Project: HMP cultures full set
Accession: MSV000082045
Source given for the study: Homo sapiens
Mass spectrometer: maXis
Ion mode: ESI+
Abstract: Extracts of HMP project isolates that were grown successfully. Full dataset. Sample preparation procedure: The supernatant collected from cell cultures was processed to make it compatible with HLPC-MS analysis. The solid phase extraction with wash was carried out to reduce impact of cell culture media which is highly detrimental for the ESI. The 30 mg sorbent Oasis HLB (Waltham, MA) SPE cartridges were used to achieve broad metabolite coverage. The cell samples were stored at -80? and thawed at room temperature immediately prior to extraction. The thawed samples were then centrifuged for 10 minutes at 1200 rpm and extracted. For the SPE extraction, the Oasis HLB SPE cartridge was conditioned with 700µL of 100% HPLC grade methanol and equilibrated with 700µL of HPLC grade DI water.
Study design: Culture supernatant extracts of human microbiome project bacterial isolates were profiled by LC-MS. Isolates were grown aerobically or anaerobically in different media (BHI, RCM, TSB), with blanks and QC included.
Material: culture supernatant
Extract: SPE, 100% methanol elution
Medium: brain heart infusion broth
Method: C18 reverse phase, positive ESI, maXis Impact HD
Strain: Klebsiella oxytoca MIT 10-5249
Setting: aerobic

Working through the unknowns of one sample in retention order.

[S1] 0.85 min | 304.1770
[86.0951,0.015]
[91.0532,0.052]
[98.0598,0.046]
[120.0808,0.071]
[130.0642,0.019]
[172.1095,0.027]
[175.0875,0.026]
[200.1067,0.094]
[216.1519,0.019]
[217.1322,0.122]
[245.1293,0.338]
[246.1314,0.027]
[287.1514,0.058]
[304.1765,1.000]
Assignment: Likely N=C(N)NCCCC1NC(=O)C(Cc2ccccc2)NC1=O or a close isomer (C15H21N5O2, [M+H]+). Likely class: Carboxylic acids and derivatives.
Fragment ions: m/z 304.1765 C15H22N5O2+ (precursor) | m/z 287.1514 C15H19N4O2+ loss of NH3 | m/z 245.1293 C14H17N2O2+ loss of CH5N3 | m/z 217.1322 C13H17N2O+ loss of C2H5N3O | m/z 200.1067 C13H14NO+ | m/z 130.0642 C9H8N+ | m/z 120.0808 C8H10N+ | m/z 98.0598 C5H8NO+ | m/z 91.0532 C7H7+ | m/z 86.0951 C5H12N+
Ranked candidates for C15H21N5O2 [M+H]+: N=C(N)NCCCC1NC(=O)C(Cc2ccccc2)NC1=O, p=74% | none of these, p=26%

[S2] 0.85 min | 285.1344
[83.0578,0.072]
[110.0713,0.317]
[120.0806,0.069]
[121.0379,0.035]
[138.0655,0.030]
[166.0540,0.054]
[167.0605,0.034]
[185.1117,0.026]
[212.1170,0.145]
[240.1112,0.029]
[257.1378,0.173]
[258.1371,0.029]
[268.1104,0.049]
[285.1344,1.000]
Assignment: Ion formula probably C15H17N4O2+.
Fragment ions: m/z 285.1344 C15H17N4O2+ (precursor) | m/z 257.1378 C14H17N4O+ loss of CO | m/z 240.1112 C14H14N3O+ loss of CH3NO | m/z 212.1170 C13H14N3+ loss of C2H3NO2 | m/z 167.0605 C11H7N2+ | m/z 138.0655 C6H8N3O+ | m/z 120.0806 C8H10N+ | m/z 110.0713 C5H8N3+
Ranked candidates for C15H16N4O2 [M+H]+: CYCLO(-HIS-PHE), O=C1NC(Cc2cnc[nH]2)C(=O)NC1Cc1ccccc1, p=29% | none of these, p=71%

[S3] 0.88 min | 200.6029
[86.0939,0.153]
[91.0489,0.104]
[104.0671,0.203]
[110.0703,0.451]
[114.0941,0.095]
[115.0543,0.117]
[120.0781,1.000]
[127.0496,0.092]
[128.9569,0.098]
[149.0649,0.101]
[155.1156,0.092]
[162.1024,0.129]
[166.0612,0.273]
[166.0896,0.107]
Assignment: No confident formula. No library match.

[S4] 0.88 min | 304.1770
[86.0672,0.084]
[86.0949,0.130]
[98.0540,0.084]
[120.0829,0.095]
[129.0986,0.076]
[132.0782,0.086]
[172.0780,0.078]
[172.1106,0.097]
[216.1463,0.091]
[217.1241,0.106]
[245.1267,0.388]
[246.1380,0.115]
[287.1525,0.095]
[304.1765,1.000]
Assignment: Ion formula probably C15H22N5O2+. A better scan would help confirm this.

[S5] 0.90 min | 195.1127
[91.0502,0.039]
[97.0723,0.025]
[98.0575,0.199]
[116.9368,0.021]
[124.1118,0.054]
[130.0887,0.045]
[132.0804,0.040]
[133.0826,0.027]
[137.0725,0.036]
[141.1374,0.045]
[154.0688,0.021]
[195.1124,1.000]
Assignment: Ion formula probably C10H15N2O2+.

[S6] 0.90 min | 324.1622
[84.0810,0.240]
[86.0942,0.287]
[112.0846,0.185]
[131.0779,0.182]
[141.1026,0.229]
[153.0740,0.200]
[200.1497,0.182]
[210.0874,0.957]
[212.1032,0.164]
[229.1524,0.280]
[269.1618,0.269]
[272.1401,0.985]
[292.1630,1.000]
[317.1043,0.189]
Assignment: Low-mass fragments fit 141.1026 C7H13N2O+, 84.0810 C5H10N+. Often a marker: 84.0810 (lysine or pipecolate immonium); isomers are possible. No confident formula. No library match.

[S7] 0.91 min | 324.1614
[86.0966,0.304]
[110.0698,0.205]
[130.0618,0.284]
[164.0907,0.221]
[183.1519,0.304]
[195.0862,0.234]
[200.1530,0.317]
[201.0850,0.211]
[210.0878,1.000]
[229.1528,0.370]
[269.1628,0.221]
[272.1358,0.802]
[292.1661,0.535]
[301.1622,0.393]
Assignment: Ion formula probably C20H22NO3+. A better scan would help confirm this. Much of the strong signal is not assigned to this ion.

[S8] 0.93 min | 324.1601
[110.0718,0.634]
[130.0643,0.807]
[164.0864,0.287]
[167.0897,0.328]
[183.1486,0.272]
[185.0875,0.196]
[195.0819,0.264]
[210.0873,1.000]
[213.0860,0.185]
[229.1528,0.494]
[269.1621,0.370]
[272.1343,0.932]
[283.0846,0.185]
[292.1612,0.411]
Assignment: Ion formula probably C20H22NO3+. A better scan would help confirm this. Much of the strong signal is not assigned to this ion.

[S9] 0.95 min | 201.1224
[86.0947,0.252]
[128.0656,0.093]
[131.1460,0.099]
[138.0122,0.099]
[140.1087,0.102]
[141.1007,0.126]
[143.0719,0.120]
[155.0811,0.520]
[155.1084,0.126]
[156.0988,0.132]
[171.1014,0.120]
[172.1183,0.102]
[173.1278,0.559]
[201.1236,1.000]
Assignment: Ion formula probably C9H17N2O3+.

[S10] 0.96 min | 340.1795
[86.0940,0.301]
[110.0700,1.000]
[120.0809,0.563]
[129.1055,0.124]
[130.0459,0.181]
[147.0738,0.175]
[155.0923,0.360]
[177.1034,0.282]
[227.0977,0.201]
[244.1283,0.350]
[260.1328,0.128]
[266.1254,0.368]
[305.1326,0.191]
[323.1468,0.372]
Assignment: [M+H]+ of C18H21N5O2; a weak lead is Alogliptin, Cn1c(=O)cc(N2CCCC(N)C2)n(Cc2ccccc2C#N)c1=O or something close to it. A better scan would help confirm this.
Fragment ions: m/z 323.1468 C18H19N4O2+ loss of NH3 | m/z 155.0923 C6H11N4O+ | m/z 120.0809 C8H10N+ | m/z 110.0700 C5H8N3+
Ranked candidates for C18H21N5O2 [M+H]+: Alogliptin, Cn1c(=O)cc(N2CCCC(N)C2)n(Cc2ccccc2C#N)c1=O, p=36% | none of these, p=64%

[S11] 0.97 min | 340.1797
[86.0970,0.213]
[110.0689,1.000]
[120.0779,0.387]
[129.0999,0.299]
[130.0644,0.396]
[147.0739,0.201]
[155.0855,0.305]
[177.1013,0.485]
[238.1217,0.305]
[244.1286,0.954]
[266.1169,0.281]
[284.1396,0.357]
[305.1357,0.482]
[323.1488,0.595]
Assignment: Low-mass fragments fit 155.0855 C12H11+, 130.0644 C9H8N+, 86.0970 C5H12N+. Often a marker: 130.0644 (indole methylene), 86.0970 (leucine or isoleucine immonium); isomers are possible. No confident formula. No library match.

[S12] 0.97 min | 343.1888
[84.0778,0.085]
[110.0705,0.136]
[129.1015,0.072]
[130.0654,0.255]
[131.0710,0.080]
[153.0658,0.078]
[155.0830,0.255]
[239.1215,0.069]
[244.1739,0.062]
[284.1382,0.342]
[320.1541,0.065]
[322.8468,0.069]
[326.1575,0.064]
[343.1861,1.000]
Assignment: [M+H]+ of C17H22N6O2; a weak lead is NC(N)=NCCCC1NC(=O)C(Cc2c[nH]c3ccccc23)NC1=O or something close to it. Likely class: Indoles and derivatives. A better scan would help confirm this.
Fragment ions: m/z 343.1861 C17H23N6O2+ (precursor) | m/z 284.1382 C16H18N3O2+ loss of CH5N3 | m/z 153.0658 C7H9N2O2+ | m/z 130.0654 C9H8N+ | m/z 129.1015 C6H13N2O+ | m/z 110.0705 C5H8N3+
Ranked candidates for C17H22N6O2 [M+H]+: NC(N)=NCCCC1NC(=O)C(Cc2c[nH]c3ccccc23)NC1=O, p=54% | none of these, p=46%

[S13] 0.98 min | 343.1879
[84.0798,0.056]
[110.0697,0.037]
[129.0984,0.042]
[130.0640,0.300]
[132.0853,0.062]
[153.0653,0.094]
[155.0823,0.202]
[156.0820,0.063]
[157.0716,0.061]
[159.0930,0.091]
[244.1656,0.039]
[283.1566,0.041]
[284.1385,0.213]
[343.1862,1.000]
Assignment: [M+H]+ of C17H22N6O2; a weak lead is NC(N)=NCCCC1NC(=O)C(Cc2c[nH]c3ccccc23)NC1=O or something close to it. Likely class: Indoles and derivatives. A better scan would help confirm this.
Fragment ions: m/z 343.1862 C17H23N6O2+ (precursor) | m/z 284.1385 C16H18N3O2+ loss of CH5N3 | m/z 283.1566 C16H19N4O+ loss of CH4N2O | m/z 157.0716 C5H9N4O2+ | m/z 155.0823 C7H11N2O2+ | m/z 153.0653 C7H9N2O2+ | m/z 130.0640 C9H8N+ | m/z 84.0798 C5H10N+
Ranked candidates for C17H22N6O2 [M+H]+: NC(N)=NCCCC1NC(=O)C(Cc2c[nH]c3ccccc23)NC1=O, p=56% | none of these, p=44%

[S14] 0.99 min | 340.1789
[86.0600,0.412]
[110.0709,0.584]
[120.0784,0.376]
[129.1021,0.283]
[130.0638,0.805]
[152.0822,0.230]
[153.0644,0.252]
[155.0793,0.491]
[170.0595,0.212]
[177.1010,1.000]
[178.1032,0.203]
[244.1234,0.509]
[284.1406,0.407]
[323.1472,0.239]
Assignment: [M+H]+ of C18H21N5O2; a weak lead is Alogliptin, Cn1c(=O)cc(N2CCCC(N)C2)n(Cc2ccccc2C#N)c1=O or something close to it. A better scan would help confirm this.
Fragment ions: m/z 323.1472 C18H19N4O2+ loss of NH3 | m/z 284.1406 C16H18N3O2+ loss of C2H4N2 | m/z 177.1010 C10H13N2O+ | m/z 170.0595 C11H8NO+ | m/z 155.0793 C5H9N5O+• | m/z 152.0822 C7H10N3O+ | m/z 130.0638 C9H8N+ | m/z 129.1021 C6H13N2O+ | m/z 110.0709 C5H8N3+ | m/z 86.0600 C4H8NO+
Ranked candidates for C18H21N5O2 [M+H]+: Alogliptin, Cn1c(=O)cc(N2CCCC(N)C2)n(Cc2ccccc2C#N)c1=O, p=35% | none of these, p=65%

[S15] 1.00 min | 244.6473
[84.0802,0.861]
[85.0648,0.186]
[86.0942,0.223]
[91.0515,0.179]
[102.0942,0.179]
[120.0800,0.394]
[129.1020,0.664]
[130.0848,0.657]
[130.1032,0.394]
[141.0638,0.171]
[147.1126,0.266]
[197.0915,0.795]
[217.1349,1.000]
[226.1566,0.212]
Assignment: No confident formula. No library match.

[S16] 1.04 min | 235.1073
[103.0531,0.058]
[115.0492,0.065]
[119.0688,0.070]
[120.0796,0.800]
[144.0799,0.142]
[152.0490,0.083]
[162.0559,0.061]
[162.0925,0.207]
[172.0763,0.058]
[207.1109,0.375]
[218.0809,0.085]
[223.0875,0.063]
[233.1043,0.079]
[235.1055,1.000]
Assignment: [M+H]+ of C12H14N2O3; a weak lead is CYCLO(-PHE-SER), O=C1NC(Cc2ccccc2)C(=O)NC1CO or something close to it. Likely class: Carboxylic acids and derivatives.
Fragment ions: m/z 235.1055 C12H15N2O3+ (precursor) | m/z 218.0809 C12H12NO3+ loss of NH3 | m/z 207.1109 C11H15N2O2+ loss of CO | m/z 172.0763 C11H10NO+ loss of CH5NO2 | m/z 152.0490 C11H6N+ loss of CH9NO3 | m/z 144.0799 C10H10N+ loss of C2H5NO3 | m/z 120.0796 C8H10N+ | m/z 119.0688 C5H11O3+ | m/z 115.0492 C4H7N2O2+ | m/z 103.0531 C8H7+
Ranked candidates: CYCLO(-PHE-SER), O=C1NC(Cc2ccccc2)C(=O)NC1CO as [M+H]+, p=56% | Ser-phe, NC(CO)C(=O)NC(Cc1ccccc1)C(=O)O as [M+H-H2O]+, p=6% | none of these, p=38%

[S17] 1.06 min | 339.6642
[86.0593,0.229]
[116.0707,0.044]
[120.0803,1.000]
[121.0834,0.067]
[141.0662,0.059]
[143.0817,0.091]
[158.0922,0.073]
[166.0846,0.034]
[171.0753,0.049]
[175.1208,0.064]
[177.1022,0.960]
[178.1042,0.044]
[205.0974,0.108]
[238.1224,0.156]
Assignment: Low-mass fragments fit 120.0803 C8H10N+, 86.0593 C4H8NO+. Often a marker: 120.0803 (phenylalanine immonium); isomers are possible. No confident formula. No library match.

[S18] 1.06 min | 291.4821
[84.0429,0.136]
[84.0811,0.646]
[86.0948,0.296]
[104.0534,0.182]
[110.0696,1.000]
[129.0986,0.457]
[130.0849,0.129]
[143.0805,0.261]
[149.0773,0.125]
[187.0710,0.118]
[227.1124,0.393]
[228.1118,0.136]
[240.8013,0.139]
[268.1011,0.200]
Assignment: Low-mass fragments fit 84.0811 C5H10N+. Often a marker: 84.0811 (lysine or pipecolate immonium); isomers are possible. No confident formula. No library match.

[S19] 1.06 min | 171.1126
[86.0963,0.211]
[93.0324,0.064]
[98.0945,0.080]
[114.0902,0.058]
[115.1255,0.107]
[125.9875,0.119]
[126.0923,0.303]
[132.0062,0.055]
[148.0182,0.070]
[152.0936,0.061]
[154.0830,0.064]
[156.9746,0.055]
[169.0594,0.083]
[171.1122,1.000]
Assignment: The ion is C8H15N2O2+.

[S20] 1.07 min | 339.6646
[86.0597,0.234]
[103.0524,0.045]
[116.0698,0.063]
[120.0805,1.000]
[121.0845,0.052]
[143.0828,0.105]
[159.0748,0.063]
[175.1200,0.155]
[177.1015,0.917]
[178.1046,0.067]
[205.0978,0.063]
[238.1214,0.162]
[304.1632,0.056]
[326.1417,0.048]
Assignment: Low-mass fragments fit 120.0805 C8H10N+, 116.0698 C5H10NO2+, 86.0597 C4H8NO+. Often a marker: 120.0805 (phenylalanine immonium); isomers are possible. No confident formula. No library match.

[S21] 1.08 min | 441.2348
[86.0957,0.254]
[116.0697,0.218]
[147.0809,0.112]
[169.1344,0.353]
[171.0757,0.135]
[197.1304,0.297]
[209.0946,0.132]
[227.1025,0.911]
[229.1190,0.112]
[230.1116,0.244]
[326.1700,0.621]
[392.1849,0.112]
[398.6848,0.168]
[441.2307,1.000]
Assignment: C20H33N4O7+; most likely C20H32N4O7 as [M+H]+. No structure assigned. A better scan would help confirm this.
Fragment ions: m/z 441.2307 C20H33N4O7+ (precursor) | m/z 326.1700 C15H24N3O5+ | m/z 230.1116 C9H16N3O4+ | m/z 229.1190 C10H17N2O4+ | m/z 227.1025 C10H15N2O4+ | m/z 209.0946 C15H13O+ | m/z 197.1304 C15H17+ | m/z 171.0757 C7H11N2O3+ | m/z 147.0809 C10H11O+ | m/z 116.0697 C5H10NO2+ | m/z 86.0957 C5H12N+

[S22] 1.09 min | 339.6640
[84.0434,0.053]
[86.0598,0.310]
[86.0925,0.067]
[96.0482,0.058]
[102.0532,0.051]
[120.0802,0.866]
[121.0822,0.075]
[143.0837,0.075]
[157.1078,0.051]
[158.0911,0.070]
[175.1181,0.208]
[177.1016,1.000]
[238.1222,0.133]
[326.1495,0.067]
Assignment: Low-mass fragments fit 120.0802 C8H10N+, 86.0598 C4H8NO+. Often a marker: 120.0802 (phenylalanine immonium); isomers are possible. No confident formula. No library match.

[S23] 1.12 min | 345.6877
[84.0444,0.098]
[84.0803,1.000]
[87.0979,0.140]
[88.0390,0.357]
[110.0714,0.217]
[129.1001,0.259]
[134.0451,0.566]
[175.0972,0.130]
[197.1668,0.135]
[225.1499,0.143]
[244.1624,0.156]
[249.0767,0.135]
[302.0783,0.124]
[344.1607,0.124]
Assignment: Low-mass fragments fit 88.0390 C3H6NO2+, 84.0803 C5H10N+, 84.0444 C4H6NO+. Often a marker: 84.0803 (lysine or pipecolate immonium); isomers are possible. No confident formula. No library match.

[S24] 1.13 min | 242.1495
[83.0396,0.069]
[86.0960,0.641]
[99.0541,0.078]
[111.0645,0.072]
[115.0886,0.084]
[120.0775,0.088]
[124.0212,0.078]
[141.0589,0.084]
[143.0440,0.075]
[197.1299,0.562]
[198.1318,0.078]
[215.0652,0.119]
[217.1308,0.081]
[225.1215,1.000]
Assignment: C11H20N3O3+; most likely C11H19N3O3 as [M+H]+. No structure assigned. Likely class: Carboxylic acids and derivatives.
Fragment ions: m/z 225.1215 C11H17N2O3+ loss of NH3 | m/z 143.0440 C5H7N2O3+ loss of C6H13N | m/z 99.0541 C4H7N2O+ | m/z 86.0960 C5H12N+
Ranked candidates for C11H19N3O3 [M+H]+: CCC(N)(CC)C(=O)NC1CC(=O)N(C)C1=O, p=13% | none of these, p=87%

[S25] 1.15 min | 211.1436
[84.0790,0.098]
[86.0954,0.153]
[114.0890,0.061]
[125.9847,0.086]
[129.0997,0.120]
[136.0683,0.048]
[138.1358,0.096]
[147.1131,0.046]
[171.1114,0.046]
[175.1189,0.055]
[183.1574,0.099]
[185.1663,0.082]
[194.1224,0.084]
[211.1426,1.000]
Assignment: C11H19N2O2+; most likely C11H18N2O2 as [M+H]+. No structure assigned.

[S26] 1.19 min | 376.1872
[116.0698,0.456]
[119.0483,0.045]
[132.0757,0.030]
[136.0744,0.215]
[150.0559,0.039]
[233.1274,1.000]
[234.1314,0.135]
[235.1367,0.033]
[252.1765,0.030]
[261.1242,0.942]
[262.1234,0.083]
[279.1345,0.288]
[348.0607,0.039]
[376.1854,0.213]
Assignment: Likely Pro-Tyr-Pro, O=C(NC(Cc1ccc(O)cc1)C(=O)N1CCCC1C(=O)O)C1CCCN1 or a close isomer (C19H25N3O5, [M+H]+).
Fragment ions: m/z 376.1854 C19H26N3O5+ (precursor) | m/z 279.1345 C14H19N2O4+ loss of C5H7NO | m/z 262.1234 C18H16NO+ | m/z 261.1242 C14H17N2O3+ | m/z 233.1274 C13H17N2O2+ | m/z 136.0744 C8H10NO+ | m/z 119.0483 C8H7O+ | m/z 116.0698 C5H10NO2+
Ranked candidates for C19H25N3O5 [M+H]+: Pro-Tyr-Pro, O=C(NC(Cc1ccc(O)cc1)C(=O)N1CCCC1C(=O)O)C1CCCN1, p=73% | none of these, p=27%

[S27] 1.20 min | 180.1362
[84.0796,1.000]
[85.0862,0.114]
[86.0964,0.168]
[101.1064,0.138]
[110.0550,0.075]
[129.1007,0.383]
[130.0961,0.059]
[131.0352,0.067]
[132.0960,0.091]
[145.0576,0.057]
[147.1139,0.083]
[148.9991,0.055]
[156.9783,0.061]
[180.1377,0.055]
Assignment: Low-mass fragments fit 86.0964 C5H12N+, 84.0796 C5H10N+. Often a marker: 86.0964 (leucine or isoleucine immonium), 84.0796 (lysine or pipecolate immonium); isomers are possible. No confident formula. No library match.

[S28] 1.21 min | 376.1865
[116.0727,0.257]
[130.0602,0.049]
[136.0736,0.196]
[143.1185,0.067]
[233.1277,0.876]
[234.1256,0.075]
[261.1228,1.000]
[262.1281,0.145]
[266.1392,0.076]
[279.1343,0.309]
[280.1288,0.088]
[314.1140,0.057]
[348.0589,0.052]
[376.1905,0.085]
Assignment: Likely Pro-Tyr-Pro, O=C(NC(Cc1ccc(O)cc1)C(=O)N1CCCC1C(=O)O)C1CCCN1 or a close isomer (C19H25N3O5, [M+H]+).
Fragment ions: m/z 280.1288 C13H18N3O4+ loss of C6H8O | m/z 279.1343 C14H19N2O4+ loss of C5H7NO | m/z 266.1392 C14H20NO4+ | m/z 261.1228 C14H17N2O3+ | m/z 234.1256 C17H16N+ | m/z 233.1277 C13H17N2O2+ | m/z 143.1185 C7H15N2O+ | m/z 130.0602 C4H8N3O2+
Ranked candidates for C19H25N3O5 [M+H]+: Pro-Tyr-Pro, O=C(NC(Cc1ccc(O)cc1)C(=O)N1CCCC1C(=O)O)C1CCCN1, p=71% | none of these, p=29%

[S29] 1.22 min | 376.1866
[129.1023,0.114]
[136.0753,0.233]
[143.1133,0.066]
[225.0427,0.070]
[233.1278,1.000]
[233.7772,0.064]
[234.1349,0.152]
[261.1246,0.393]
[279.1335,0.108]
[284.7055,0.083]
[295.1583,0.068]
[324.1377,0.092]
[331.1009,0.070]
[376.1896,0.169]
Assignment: Ion formula probably C19H26N3O5+.
Fragment ions: m/z 376.1896 C19H26N3O5+ (precursor) | m/z 279.1335 C14H19N2O4+ loss of C5H7NO | m/z 234.1349 C13H18N2O2+• | m/z 233.1278 C13H17N2O2+ | m/z 136.0753 C8H10NO+ | m/z 129.1023 C6H13N2O+
Ranked candidates for C19H25N3O5 [M+H]+: Pro-Tyr-Pro, O=C(NC(Cc1ccc(O)cc1)C(=O)N1CCCC1C(=O)O)C1CCCN1, p=20% | O=C(NC(Cc1cccc(O)c1)C(=O)N1CCCC1C(=O)O)C1CCCN1 (in silico), p=5% | O=C(NC(Cc1ccccc1O)C(=O)N1CCCC1C(=O)O)C1CCCN1 (in silico), p=4% | none of these, p=71%
